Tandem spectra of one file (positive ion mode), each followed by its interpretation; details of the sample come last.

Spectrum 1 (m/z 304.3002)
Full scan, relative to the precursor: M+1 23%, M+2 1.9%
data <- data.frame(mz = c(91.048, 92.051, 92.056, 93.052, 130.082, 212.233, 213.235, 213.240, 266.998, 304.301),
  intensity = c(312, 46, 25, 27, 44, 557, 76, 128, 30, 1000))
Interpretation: The ion is C21H38N+. A better scan would help confirm this. RT 1.0 min. Energy setting: 15.

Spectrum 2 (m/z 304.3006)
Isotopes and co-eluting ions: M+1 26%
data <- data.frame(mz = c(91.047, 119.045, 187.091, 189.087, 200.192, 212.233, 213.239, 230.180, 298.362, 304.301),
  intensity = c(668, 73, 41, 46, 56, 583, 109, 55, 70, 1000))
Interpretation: The ion is C21H38N+. A better scan would help confirm this. Much of the strong signal is not assigned to this ion. RT 1.0 min. Energy setting: 15.

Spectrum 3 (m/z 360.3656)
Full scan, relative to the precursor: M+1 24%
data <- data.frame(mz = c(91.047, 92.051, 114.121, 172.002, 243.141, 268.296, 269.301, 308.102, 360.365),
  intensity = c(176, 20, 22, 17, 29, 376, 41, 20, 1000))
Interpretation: [M]+ of C25H46N; a weak lead is Cetalkonium, CCCCCCCCCCCCCCCC[N+](C)(C)Cc1ccccc1 or something close to it. Estimated probability 0.64. RT 1.0 min. Energy setting: 15.
Candidates for C25H46N [M]+, with the chance of each: Cetalkonium, CCCCCCCCCCCCCCCC[N+](C)(C)Cc1ccccc1 (32%); not listed (68%)

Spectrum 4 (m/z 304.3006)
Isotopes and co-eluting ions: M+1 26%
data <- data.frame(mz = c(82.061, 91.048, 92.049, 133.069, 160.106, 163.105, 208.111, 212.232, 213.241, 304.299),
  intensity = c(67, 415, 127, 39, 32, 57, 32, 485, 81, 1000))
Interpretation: The ion is C21H38N+. A better scan would help confirm this. RT 1.0 min. Energy setting: 15.

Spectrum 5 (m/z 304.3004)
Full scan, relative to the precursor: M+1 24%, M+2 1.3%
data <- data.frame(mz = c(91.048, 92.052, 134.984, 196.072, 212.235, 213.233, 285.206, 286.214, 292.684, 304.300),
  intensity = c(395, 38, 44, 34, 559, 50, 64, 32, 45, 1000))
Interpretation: [M]+ of C21H38N; a weak lead is Benzododecinium, CCCCCCCCCCCC[N+](C)(C)Cc1ccccc1 or something close to it. Class: Benzene and substituted derivatives. A better scan would help confirm this. Estimated probability 0.53. RT 1.0 min. Energy setting: 15.
Candidates for C21H38N [M]+, with the chance of each: Benzododecinium, CCCCCCCCCCCC[N+](C)(C)Cc1ccccc1 (53%); not listed (47%)

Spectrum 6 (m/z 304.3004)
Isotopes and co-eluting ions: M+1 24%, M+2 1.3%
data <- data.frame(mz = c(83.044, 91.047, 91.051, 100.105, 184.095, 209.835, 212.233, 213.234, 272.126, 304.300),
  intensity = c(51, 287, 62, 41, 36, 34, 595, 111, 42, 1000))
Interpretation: Best ion formula, uncertain: C21H38N+. A better scan would help confirm this. RT 1.0 min. Energy setting: 15.

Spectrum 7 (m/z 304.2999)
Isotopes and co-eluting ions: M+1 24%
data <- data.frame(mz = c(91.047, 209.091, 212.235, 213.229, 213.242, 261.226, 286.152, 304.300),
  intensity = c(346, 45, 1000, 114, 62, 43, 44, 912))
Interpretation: [M]+ of C21H38N; a weak lead is Benzododecinium, CCCCCCCCCCCC[N+](C)(C)Cc1ccccc1 or something close to it. A better scan would help confirm this. Estimated probability 0.53. RT 1.1 min. Energy setting: 15.
Candidates for C21H38N [M]+, with the chance of each: Benzododecinium, CCCCCCCCCCCC[N+](C)(C)Cc1ccccc1 (53%); not listed (47%)

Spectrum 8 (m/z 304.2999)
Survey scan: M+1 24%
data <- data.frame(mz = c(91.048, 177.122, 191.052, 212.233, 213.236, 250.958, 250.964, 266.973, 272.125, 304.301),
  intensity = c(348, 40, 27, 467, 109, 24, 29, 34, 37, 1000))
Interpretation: Best ion formula, uncertain: C21H38N+. A better scan would help confirm this. RT 1.1 min. Energy setting: 15.

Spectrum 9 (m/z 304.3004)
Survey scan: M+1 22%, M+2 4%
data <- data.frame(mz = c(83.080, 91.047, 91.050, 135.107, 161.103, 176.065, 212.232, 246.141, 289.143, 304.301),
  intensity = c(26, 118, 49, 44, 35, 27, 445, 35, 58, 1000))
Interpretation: Best ion formula, uncertain: C21H38N+. RT 1.1 min. Energy setting: 15.

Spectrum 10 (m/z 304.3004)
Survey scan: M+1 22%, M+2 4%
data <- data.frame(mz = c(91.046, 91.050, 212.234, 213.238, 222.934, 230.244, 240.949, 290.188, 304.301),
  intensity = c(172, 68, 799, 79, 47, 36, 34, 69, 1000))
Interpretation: Best ion formula, uncertain: C21H38N+. A better scan would help confirm this. RT 1.1 min. Energy setting: 15.

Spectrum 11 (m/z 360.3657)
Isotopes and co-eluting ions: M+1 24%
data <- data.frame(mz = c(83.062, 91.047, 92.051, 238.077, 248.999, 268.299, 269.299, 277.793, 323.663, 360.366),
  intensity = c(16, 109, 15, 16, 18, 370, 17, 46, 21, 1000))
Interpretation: Tentative formulas, best first: C25H46N+ 0.09. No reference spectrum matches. RT 1.1 min. Energy setting: 15.

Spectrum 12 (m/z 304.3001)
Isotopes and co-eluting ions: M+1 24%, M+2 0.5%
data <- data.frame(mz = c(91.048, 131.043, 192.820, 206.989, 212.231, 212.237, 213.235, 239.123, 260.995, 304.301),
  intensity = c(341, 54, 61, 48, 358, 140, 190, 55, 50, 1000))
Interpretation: The ion is C21H38N+. A better scan would help confirm this. RT 1.1 min. Energy setting: 15.

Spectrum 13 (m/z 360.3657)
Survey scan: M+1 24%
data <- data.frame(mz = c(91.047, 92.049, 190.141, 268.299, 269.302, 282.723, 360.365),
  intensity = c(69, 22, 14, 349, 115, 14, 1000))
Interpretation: [M]+ of C25H46N; a weak lead is Cetalkonium, CCCCCCCCCCCCCCCC[N+](C)(C)Cc1ccccc1 or something close to it. Estimated probability 0.66. RT 1.2 min. Energy setting: 15.
Candidates for C25H46N [M]+, with the chance of each: Cetalkonium, CCCCCCCCCCCCCCCC[N+](C)(C)Cc1ccccc1 (33%); not listed (67%)

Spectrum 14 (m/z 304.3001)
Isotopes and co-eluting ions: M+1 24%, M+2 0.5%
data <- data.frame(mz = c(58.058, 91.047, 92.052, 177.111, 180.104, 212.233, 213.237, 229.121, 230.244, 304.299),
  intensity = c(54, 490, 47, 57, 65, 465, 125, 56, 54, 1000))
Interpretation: The ion is C21H38N+. A better scan would help confirm this. RT 1.2 min. Energy setting: 15.

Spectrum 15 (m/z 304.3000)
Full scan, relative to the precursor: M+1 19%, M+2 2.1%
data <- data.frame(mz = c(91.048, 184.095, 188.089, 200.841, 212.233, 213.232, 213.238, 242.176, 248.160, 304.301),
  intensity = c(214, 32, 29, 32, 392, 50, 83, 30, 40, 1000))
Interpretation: Best ion formula, uncertain: C21H38N+. A better scan would help confirm this. RT 1.2 min. Energy setting: 15.

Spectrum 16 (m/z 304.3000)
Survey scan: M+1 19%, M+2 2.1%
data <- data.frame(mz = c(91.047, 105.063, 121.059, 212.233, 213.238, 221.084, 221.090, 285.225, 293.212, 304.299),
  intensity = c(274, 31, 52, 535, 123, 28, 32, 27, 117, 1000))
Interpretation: Best ion formula, uncertain: C21H38N+. A better scan would help confirm this. Much of the strong signal is not assigned to this ion. RT 1.2 min. Energy setting: 15.

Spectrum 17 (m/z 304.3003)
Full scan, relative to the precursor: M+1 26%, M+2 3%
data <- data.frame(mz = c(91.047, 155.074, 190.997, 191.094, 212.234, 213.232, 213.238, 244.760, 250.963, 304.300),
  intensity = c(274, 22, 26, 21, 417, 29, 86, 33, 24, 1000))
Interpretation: [M]+ of C21H38N; probably Benzododecinium, CCCCCCCCCCCC[N+](C)(C)Cc1ccccc1 or a near isomer. Class: Benzene and substituted derivatives. Estimated probability 0.81. RT 1.2 min. Energy setting: 15.
Candidates for C21H38N [M]+, with the chance of each: Benzododecinium, CCCCCCCCCCCC[N+](C)(C)Cc1ccccc1 (45%); not listed (55%)

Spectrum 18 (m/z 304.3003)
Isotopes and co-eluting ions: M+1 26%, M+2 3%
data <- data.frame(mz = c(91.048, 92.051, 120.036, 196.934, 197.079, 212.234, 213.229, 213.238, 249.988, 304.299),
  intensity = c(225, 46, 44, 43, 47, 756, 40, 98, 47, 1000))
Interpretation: Best ion formula, uncertain: C21H38N+. A better scan would help confirm this. RT 1.2 min. Energy setting: 15.

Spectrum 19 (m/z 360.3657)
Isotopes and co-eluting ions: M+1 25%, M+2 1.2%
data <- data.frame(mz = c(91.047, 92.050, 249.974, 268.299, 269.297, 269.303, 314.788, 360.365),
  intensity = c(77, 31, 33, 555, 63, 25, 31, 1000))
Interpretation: [M]+ of C25H46N; a weak lead is Cetalkonium, CCCCCCCCCCCCCCCC[N+](C)(C)Cc1ccccc1 or something close to it. Estimated probability 0.65. RT 1.3 min. Energy setting: 15.
Candidates for C25H46N [M]+, with the chance of each: Cetalkonium, CCCCCCCCCCCCCCCC[N+](C)(C)Cc1ccccc1 (32%); not listed (68%)

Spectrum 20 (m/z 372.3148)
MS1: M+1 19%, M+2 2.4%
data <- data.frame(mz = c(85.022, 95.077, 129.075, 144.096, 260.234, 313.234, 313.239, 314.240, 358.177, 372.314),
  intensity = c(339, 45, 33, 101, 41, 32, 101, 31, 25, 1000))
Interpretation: Precursor loses C3H9N to 313.239. No confident formula. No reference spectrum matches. RT 1.5 min. Energy setting: 15.

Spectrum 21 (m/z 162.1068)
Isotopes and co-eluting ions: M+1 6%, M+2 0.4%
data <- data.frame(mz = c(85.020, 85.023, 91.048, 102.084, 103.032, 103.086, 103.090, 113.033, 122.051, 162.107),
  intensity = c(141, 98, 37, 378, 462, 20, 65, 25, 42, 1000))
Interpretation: Precursor loses C3H9N to 103.032, C2H4O2 to 102.084. No confident formula. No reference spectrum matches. RT 1.6 min. Energy setting: 15.

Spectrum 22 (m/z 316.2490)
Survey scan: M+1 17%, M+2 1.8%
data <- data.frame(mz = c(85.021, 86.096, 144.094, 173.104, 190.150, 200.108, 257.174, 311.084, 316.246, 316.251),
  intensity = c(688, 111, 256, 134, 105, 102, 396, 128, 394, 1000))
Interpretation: Precursor loses C3H9N to 257.174. No confident formula. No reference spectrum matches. RT 1.7 min. Energy setting: 15.

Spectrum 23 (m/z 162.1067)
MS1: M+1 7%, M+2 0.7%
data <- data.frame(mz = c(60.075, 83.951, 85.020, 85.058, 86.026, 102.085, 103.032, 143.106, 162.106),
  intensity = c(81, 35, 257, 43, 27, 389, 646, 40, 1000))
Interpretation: Precursor loses C3H9N to 103.032, C2H4O2 to 102.085. No confident formula. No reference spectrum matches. RT 1.7 min. Energy setting: 15.

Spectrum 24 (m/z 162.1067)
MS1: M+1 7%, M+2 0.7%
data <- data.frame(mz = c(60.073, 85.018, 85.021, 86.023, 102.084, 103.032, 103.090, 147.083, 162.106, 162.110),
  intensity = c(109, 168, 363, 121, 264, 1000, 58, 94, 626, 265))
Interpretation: Precursor loses C3H9N to 103.032, C2H4O2 to 102.084. No confident formula. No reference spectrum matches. RT 1.7 min. Energy setting: 15.

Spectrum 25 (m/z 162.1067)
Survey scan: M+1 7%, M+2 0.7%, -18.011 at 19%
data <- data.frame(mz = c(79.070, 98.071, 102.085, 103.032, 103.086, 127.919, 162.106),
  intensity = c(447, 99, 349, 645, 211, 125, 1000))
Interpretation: Precursor loses C3H9N to 103.032, C2H4O2 to 102.085. No confident formula. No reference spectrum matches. RT 1.8 min. Energy setting: 15.

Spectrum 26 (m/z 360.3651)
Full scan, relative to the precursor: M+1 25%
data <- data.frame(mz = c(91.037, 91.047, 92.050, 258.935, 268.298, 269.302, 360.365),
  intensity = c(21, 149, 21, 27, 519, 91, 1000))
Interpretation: [M]+ of C25H46N; a weak lead is Cetalkonium, CCCCCCCCCCCCCCCC[N+](C)(C)Cc1ccccc1 or something close to it. Estimated probability 0.66. RT 2.0 min. Energy setting: 15.
Candidates for C25H46N [M]+, with the chance of each: Cetalkonium, CCCCCCCCCCCCCCCC[N+](C)(C)Cc1ccccc1 (45%); not listed (55%)

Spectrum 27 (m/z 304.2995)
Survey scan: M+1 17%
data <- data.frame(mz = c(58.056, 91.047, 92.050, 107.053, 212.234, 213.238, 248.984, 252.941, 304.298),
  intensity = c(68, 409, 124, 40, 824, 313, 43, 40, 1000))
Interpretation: The ion is C21H38N+. A better scan would help confirm this. Much of the strong signal is not assigned to this ion. RT 2.0 min. Energy setting: 15.

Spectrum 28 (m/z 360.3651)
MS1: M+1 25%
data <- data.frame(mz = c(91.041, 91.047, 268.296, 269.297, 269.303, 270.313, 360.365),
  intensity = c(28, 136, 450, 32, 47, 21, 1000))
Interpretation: Main product ions: 270.313 C18H40N+, 268.296 C18H38N+. [M]+ of C25H46N; a weak lead is Cetalkonium, CCCCCCCCCCCCCCCC[N+](C)(C)Cc1ccccc1 or something close to it. Estimated probability 0.64. RT 2.0 min. Energy setting: 15.
Candidates for C25H46N [M]+, with the chance of each: Cetalkonium, CCCCCCCCCCCCCCCC[N+](C)(C)Cc1ccccc1 (44%); not listed (56%)

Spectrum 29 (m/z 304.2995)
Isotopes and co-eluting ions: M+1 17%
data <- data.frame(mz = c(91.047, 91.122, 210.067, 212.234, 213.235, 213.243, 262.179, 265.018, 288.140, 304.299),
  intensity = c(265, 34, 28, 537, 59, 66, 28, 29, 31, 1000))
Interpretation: Benzododecinium, CCCCCCCCCCCC[N+](C)(C)Cc1ccccc1 or a close isomer (C21H38N, [M]+). Class: Benzene and substituted derivatives. A better scan would help confirm this. Estimated probability 0.91. RT 2.0 min. Energy setting: 15.
Candidates for C21H38N [M]+, with the chance of each: Benzododecinium, CCCCCCCCCCCC[N+](C)(C)Cc1ccccc1 (91%); not listed (9%)

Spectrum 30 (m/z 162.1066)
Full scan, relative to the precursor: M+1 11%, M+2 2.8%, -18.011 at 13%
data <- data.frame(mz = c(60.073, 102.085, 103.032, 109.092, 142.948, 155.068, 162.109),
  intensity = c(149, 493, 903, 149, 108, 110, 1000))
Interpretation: Precursor loses C3H9N to 103.032, C2H4O2 to 102.085. No confident formula. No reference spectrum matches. RT 2.0 min. Energy setting: 15.

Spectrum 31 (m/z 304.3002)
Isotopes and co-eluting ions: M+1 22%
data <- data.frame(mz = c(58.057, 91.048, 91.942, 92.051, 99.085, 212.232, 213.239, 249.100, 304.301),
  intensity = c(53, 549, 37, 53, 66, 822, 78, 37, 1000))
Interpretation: The ion is C21H38N+. A better scan would help confirm this. Much of the strong signal is not assigned to this ion. RT 2.0 min. Energy setting: 15.

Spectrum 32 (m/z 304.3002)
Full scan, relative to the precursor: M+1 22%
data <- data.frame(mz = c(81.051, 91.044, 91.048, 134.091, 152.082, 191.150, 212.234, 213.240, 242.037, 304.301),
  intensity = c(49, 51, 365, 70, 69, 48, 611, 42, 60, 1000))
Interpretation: [M]+ of C21H38N; a weak lead is Benzododecinium, CCCCCCCCCCCC[N+](C)(C)Cc1ccccc1 or something close to it. Estimated probability 0.61. RT 2.0 min. Energy setting: 15.
Candidates for C21H38N [M]+, with the chance of each: Benzododecinium, CCCCCCCCCCCC[N+](C)(C)Cc1ccccc1 (44%); not listed (56%)

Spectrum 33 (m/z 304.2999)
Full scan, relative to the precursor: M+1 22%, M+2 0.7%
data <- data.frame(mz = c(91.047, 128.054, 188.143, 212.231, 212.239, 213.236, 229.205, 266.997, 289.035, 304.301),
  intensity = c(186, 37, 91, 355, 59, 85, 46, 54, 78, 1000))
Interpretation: Best ion formula, uncertain: C21H38N+. RT 2.0 min. Energy setting: 15.

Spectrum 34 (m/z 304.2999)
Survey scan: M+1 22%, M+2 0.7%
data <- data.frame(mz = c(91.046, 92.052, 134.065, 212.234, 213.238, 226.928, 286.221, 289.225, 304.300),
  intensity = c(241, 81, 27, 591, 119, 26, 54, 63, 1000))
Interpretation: The ion is C21H38N+. A better scan would help confirm this. RT 2.0 min. Energy setting: 15.

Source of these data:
MS platform: Waters SYNAPT G2-S
